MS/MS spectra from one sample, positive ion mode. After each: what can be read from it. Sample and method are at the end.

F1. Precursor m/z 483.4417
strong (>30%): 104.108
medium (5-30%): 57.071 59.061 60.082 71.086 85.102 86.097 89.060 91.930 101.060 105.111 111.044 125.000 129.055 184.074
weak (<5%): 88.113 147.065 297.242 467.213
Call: Low-mass fragments fit 104.108 C5H14NO+, 89.060 C4H9O2+, 86.097 C5H12N+, 85.102 C6H13+, 71.086 C5H11+, 60.082 C3H10N+, 59.061 C2H7N2+, 57.071 C4H9+. Commonly read as 104.108 (choline), though other structures fit. No formula scored well. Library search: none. tR 271 s.

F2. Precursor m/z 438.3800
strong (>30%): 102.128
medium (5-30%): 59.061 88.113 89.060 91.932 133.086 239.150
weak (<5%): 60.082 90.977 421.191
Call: Ion formula probably C23H52NO6+. Likely class: Organooxygen compounds. (p = 0.76). tR 271 s.
Fragment ions: m/z 239.150 C10H23O6+

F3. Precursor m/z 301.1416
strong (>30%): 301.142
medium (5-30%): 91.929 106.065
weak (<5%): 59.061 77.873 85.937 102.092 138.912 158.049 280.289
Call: Low-mass fragments fit 106.065 C7H8N+, 59.061 C2H7N2+. No formula scored well. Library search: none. tR 273 s.

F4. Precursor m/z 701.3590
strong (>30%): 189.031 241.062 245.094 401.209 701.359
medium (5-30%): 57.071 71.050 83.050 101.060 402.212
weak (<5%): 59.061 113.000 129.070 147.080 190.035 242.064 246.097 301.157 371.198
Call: Ion formula probably C35H59O10P2+. (p = 0.75). tR 275 s.
Fragment ions: m/z 57.071 C4H9+; m/z 71.050 C4H7O+; m/z 83.050 C5H7O+; m/z 101.060 C5H9O2+; m/z 189.031 C7H10O4P+; m/z 241.062 C11H14O4P+; m/z 245.094 C11H18O4P+; m/z 401.209 C20H34O6P+; m/z 701.359 precursor

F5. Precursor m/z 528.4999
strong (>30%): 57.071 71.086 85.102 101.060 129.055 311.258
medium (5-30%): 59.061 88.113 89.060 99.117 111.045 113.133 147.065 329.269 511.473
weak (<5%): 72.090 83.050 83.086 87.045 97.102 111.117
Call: Likely formula C32H62O4 ([M+NH4]+, ion C32H66NO4+). (p = 0.89). tR 276 s.
Candidates for C32H62O4 [M+NH4]+, with the chance of each: bis(11-methyldodecyl) hexanedioate, CC(C)CCCCCCCCCCOC(=O)CCCCC(=O)OCCCCCCCCCCC(C)C (0.16); ditridecyl hexanedioate, CCCCCCCCCCCCCOC(=O)CCCCC(=O)OCCCCCCCCCCCCC (0.12); not listed (0.72)
Fragment ions: m/z 57.071 C4H9+; m/z 71.086 C5H11+; m/z 85.102 C6H13+; m/z 99.117 C7H15+; m/z 101.060 C5H9O2+; m/z 111.045 C6H7O2+; m/z 111.117 C8H15+; m/z 113.133 C8H17+; m/z 129.055 C6H9O3+; m/z 147.065 C6H11O4+; m/z 329.269 C19H37O4+; m/z 511.473 C32H63O4+ (loss of NH3)

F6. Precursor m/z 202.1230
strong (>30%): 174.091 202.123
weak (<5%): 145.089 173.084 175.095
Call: [M+H]+ of C13H15NO; best candidate, uncertain: 6-ethoxy-2,4-dimethylquinoline, CCOc1ccc2nc(C)cc(C)c2c1. Likely class: Quinolines and derivatives. (p = 0.67). tR 276 s.
Candidates for C13H15NO [M+H]+, with the chance of each: 6-ethoxy-2,4-dimethylquinoline, CCOc1ccc2nc(C)cc(C)c2c1 (0.67); not listed (0.33)
Fragment ions: m/z 174.091 C11H12NO+ (loss of C2H4); m/z 202.123 precursor

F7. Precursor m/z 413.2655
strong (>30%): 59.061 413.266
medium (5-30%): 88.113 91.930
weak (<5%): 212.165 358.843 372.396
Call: Composition C24H38NaO4+; not identified further. This scan alone may not settle the call. Much of the strong signal is not assigned to this ion. tR 277 s.

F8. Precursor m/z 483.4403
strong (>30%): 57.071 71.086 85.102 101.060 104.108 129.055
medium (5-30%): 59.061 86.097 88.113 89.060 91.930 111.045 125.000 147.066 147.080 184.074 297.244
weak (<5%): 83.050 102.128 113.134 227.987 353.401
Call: Low-mass fragments fit 104.108 C5H14NO+, 89.060 C4H9O2+, 88.113 C5H14N+, 86.097 C5H12N+, 85.102 C6H13+, 71.086 C5H11+, 59.061 C2H7N2+, 57.071 C4H9+. Commonly read as 104.108 (choline), though other structures fit. No formula scored well. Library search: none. tR 280 s.

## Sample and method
Organism or sample type: Homo sapiens
MS platform: Q-Exactive
Preparation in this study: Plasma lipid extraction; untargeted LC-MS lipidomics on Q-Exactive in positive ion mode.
Clinical group: early-stage lung cancer
Method: positive mode LC-MS, Q-Exactive
Material: plasma
Title: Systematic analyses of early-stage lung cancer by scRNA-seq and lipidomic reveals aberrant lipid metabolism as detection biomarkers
